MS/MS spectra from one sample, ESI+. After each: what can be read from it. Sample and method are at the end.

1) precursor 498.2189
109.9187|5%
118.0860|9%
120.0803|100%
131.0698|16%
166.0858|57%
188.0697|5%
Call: Formula candidates: C20H36NO13+ (score 0.53, explains 92%); C31H33NO3P+ (score 0.10, explains 92%); C21H40NO8S2+ (score 0.09, explains 92%). If C20H36NO13+: assigned ions: 188.0697 C11H10NO2+, 166.0858 C9H12NO2+, 131.0698 C6H11O3+. It comes off at 2.1 min.

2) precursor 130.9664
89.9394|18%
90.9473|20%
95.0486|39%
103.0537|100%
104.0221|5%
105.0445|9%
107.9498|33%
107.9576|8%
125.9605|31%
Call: Reads as iron adduct ion (FeC2H5NO2+). It comes off at 7.5 min.

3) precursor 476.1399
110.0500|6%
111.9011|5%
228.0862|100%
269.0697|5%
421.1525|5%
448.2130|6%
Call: Tentative composition C19H26NO13+. It comes off at 3.3 min.

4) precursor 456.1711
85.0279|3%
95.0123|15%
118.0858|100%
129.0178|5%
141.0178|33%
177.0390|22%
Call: Main product ions: 177.0390 C6H9O6+, 141.0178 C6H5O4+, 118.0858 C5H12NO2+, 95.0123 C5H3O2+. Tentative composition C17H30NO13+. It comes off at 1.8 min.

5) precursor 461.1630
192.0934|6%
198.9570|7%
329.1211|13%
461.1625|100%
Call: Tentative composition C18H30NaO12+. This ion alone may not settle the call. It comes off at 3.1 min.

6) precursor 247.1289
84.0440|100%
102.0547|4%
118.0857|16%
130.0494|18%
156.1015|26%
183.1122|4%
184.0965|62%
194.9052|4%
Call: Neutral losses: C5H7NO3 to 118.0857. Fragment formulas: 184.0965 C9H14NO3+, 156.1015 C8H14NO2+, 130.0494 C5H8NO3+, 84.0440 C4H6NO+. Tentatively gamma-glutamylvaline, CC(C)C(NC(=O)CCC(N)C(=O)O)C(=O)O (C10H18N2O5, [M+H]+). Class: Carboxylic acids and derivatives. It comes off at 3.2 min.
Chance of each structure for C10H18N2O5 [M+H]+: gamma-glutamylvaline, CC(C)C(NC(=O)CCC(N)C(=O)O)C(=O)O 0.69; 2-amino-5-[[(1S)-1-carboxybutyl]amino]-5-oxopentanoic acid, CCCC(NC(=O)CCC(N)C(=O)O)C(=O)O 0.08; none of these 0.23

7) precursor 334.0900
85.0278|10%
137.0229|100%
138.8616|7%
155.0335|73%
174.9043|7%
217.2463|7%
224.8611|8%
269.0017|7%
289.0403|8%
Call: C14H17NNaO7+; most likely C14H17NO7 as [M+Na]+. No structure assigned. This ion alone may not settle the call. It comes off at 4.2 min.

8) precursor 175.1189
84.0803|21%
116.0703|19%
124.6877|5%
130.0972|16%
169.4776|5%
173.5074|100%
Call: Neutral losses: CH3NO to 130.0972. Assigned ions: 130.0972 C5H12N3O+, 116.0703 C5H10NO2+, 84.0803 C5H10N+. Composition C6H15N4O2+; not identified further. Much of the strong signal is not assigned to this ion. It comes off at 1.6 min.

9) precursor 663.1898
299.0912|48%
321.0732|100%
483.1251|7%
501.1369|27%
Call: Assigned ions: 501.1369 C25H25O11+, 321.0732 C17H14NaO5+, 299.0912 C17H15O5+. Tentative composition C29H36NaO16+. It comes off at 5.0 min.

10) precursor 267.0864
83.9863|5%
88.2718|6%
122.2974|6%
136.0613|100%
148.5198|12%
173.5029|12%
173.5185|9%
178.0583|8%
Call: Composition C13H15O6+; not identified further. This scan alone may not settle the call. Much of the strong signal is not assigned to this ion. It comes off at 3.1 min.

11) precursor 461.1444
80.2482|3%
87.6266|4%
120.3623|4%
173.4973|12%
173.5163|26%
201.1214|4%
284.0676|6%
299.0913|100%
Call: Neutral losses: C6H10O5 to 299.0913. Composition C23H25O10+; not identified further. It comes off at 7.7 min.

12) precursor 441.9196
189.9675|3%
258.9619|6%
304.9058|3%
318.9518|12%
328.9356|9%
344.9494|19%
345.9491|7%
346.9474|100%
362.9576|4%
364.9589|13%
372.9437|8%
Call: Reads as inorganic or metal-containing ion. It comes off at 1.5 min.

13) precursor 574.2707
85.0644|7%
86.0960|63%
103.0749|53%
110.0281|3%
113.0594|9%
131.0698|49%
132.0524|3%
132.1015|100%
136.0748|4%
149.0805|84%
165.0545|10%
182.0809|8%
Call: Formula candidates: C23H44NO15+ (score 0.90, explains 94%). If C23H44NO15+: peaks explained: 165.0545 C9H9O3+, 149.0805 C6H13O4+, 131.0698 C6H11O3+, 103.0749 C5H11O2+. It comes off at 2.7 min.

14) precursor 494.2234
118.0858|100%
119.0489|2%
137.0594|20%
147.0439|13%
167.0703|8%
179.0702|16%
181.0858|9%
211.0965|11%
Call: Fragment formulas: 179.0702 C10H11O3+, 147.0439 C9H7O2+, 137.0594 C8H9O2+. Tentative composition C21H36NO12+. It comes off at 1.8 min.

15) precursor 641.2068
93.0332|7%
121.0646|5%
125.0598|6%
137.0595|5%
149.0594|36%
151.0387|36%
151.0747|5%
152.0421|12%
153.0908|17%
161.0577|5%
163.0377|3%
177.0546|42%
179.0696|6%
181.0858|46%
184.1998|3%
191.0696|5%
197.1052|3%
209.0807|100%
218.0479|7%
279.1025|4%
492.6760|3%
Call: Peaks explained: 209.0807 C11H13O4+, 181.0858 C10H13O3+. C29H37O16+; most likely C29H36O16 as [M+H]+. No structure assigned. It comes off at 1.9 min.

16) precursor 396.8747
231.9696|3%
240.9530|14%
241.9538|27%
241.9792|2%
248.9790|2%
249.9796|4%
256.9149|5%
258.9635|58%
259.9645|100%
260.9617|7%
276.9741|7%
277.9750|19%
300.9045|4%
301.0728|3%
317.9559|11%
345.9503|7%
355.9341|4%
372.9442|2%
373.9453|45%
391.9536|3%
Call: Reads as inorganic or metal-containing ion. It comes off at 1.5 min.

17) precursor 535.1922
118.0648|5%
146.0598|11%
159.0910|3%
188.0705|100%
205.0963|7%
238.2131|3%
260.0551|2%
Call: Formula candidates: C25H31N2O11+ (score 0.73, explains 93%). If C25H31N2O11+: main product ions: 205.0963 C11H13N2O2+, 188.0705 C11H10NO2+, 146.0598 C9H8NO+, 118.0648 C8H8N+. It comes off at 5.5 min.

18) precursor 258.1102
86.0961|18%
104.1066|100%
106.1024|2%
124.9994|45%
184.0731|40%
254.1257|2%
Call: Formula candidates: C8H21NO6P+ (score 0.75, explains 91%); C10H21KNO4+ (score 0.18, explains 91%). If C8H21NO6P+: fragment formulas: 124.9994 C2H6O4P+, 104.1066 C5H14NO+. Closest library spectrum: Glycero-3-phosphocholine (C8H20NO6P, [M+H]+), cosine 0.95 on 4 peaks; too weak to name it. It comes off at 1.7 min.

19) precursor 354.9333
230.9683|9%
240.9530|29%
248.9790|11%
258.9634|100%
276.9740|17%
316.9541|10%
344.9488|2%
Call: Reads as inorganic or metal-containing ion. It comes off at 1.4 min.

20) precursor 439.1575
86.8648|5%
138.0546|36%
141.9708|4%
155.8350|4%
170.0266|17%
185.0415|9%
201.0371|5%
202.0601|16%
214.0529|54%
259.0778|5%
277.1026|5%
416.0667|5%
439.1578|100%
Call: Main product ions: 259.0778 C9H16NaO7+, 185.0415 C6H10NaO5+. C19H28NaO10+; most likely C19H28O10 as [M+Na]+. No structure assigned. It comes off at 6.7 min.

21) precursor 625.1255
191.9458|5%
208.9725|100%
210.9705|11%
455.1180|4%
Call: Reads as inorganic or metal-containing ion. It comes off at 1.7 min.

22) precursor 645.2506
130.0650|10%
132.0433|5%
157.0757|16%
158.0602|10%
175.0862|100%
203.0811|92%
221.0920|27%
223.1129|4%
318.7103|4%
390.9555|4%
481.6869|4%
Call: Fragments with one fitting formula: 157.0757 C10H9N2+, 130.0650 C9H8N+. It comes off at 1.9 min.

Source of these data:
Organism: Sorghum bicolor
Acquired on: Orbitrap Fusion
Strain: accession PI29
Material: root
Method: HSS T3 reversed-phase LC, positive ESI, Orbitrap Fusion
Dataset: Sorghum Root Metabolomics
